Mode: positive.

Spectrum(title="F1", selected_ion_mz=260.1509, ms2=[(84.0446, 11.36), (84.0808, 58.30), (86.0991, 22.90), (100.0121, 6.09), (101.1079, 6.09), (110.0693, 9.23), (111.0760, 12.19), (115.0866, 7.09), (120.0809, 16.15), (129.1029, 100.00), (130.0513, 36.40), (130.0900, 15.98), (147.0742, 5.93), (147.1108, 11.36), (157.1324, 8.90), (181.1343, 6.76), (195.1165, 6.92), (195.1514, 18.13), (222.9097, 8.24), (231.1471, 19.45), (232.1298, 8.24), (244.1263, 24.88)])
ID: Best ion formula, uncertain: C13H18N5O+. This spectrum alone may not be enough to confirm it. Estimated probability 0.76. Eluted at 57 s.
Possible structures for C13H17N5O [M+H]+ (probability): 0.50 1,N6-Hydroxy-epoxyoctenal-adenine, CCCCCC(O)c1cnc2c3[nH]cnc3ncn12; 0.50 not listed
Assigned peaks: 84.0446 C4H6NO+ loss of C9H12N4; 84.0808 C5H10N+ loss of C8H8N4O; 101.1079 C5H13N2+ loss of C8H5N3O; 110.0693 C5H8N3+ loss of C8H10N2O; 115.0866 C5H11N2O+ loss of C8H7N3; 120.0809 C8H10N+ loss of C5H8N4O; 129.1029 C6H13N2O+ loss of C7H5N3

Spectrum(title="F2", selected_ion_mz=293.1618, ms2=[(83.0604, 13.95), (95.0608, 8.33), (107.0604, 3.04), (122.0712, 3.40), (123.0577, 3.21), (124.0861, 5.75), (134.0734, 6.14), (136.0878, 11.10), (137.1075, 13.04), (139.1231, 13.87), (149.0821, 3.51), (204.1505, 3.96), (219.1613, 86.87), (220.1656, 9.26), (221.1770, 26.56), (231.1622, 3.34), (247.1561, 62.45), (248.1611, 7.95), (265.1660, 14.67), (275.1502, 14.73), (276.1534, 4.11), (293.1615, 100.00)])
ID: Ion formula C14H21N4O3+; adduct and structure open. Estimated probability 0.99. Eluted at 58 s.
Possible structures for C14H20N4O3 [M+H]+ (probability): 0.10 CC(C)CC1NC=CN(C(Cc2cnc[nH]2)C(=O)O)C1=O (in silico); 0.90 not listed
Assigned peaks: 83.0604 C4H7N2+; 95.0608 C5H7N2+ loss of C9H14N2O3; 124.0861 C6H10N3+ loss of C8H11NO3; 137.1075 C8H13N2+ loss of C6H8N2O3; 139.1231 C8H15N2+ loss of C6H6N2O3; 149.0821 C7H9N4+ loss of C7H12O3; 204.1505 C12H18N3+ loss of C2H3NO3; 221.1770 C12H21N4+ loss of C2O3; 247.1561 C13H19N4O+ loss of CH2O2; 265.1660 C13H21N4O2+ loss of CO; 275.1502 C14H19N4O2+ loss of H2O; 293.1615 C14H21N4O3+ precursor

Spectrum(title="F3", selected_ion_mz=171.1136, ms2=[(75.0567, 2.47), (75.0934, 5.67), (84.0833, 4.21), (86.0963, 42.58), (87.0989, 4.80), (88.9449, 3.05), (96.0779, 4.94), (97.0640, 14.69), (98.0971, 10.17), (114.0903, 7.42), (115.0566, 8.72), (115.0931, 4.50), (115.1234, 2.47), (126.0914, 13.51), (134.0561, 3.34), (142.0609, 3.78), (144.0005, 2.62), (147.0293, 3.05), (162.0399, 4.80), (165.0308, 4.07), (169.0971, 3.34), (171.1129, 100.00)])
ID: Likely formula C8H14N2O2 ([M+H]+, ion C8H15N2O2+). This scan alone may not settle the call. Estimated probability 0.92. Eluted at 58 s.
Possible structures for C8H14N2O2 [M+H]+ (probability): 0.18 CCC(C)C1NC(=O)CNC1=O; 0.08 3-(2-methylpropyl)piperazine-2,5-dione, CC(C)CC1NC(=O)CNC1=O; 0.05 3,3-diethylpiperazine-2,5-dione, CCC1(CC)NC(=O)CNC1=O; 0.69 not listed
Assigned peaks: 75.0567 C2H7N2O+ loss of C6H8O; 86.0963 C5H12N+ loss of C3H3NO2; 97.0640 C6H9O+ loss of C2H6N2O; 98.0971 C6H12N+ loss of C2H3NO2; 114.0903 C6H12NO+ loss of C2H3NO; 115.1234 C6H15N2+ loss of C2O2; 126.0914 C7H12NO+ loss of CH3NO; 171.1129 C8H15N2O2+ precursor

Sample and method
Study organism: Escherichia coli
Mass spectrometer: maXis 4G
Material: culture supernatant
Medium: tryptic soy broth
Extract: solid-phase extraction, methanol eluate
Data set: AMG Bloom Attack
